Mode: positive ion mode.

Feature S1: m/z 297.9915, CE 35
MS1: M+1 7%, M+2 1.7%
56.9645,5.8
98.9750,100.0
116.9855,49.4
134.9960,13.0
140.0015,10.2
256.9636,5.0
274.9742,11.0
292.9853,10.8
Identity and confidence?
Reads as inorganic or metal-containing ion. (p = 0.80). RT 10.5 min.

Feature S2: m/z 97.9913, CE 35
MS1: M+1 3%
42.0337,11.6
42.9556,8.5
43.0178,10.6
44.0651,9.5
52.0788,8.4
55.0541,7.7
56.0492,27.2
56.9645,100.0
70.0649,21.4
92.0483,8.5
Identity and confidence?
No annotation. RT 10.5 min.

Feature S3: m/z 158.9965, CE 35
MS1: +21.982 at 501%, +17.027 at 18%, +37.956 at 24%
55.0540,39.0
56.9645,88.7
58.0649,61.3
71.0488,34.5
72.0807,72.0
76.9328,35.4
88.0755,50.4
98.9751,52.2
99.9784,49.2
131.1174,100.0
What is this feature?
Reads as inorganic or metal-containing ion. A better scan would help confirm this. (p = 0.78). RT 10.5 min.

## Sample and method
Organism: Homo sapiens
Acquired on: Thermo Orbitrap Fusion Lumos Tribrid
Sample: clinical group: leukemia, short-term responder to CD19 CAR T therapy; time: day 28 after CAR T infusion; material: bone marrow serum; treatment: CD19 CAR T cell therapy; method: HILIC positive; sample source: Bone marrow serum
Title: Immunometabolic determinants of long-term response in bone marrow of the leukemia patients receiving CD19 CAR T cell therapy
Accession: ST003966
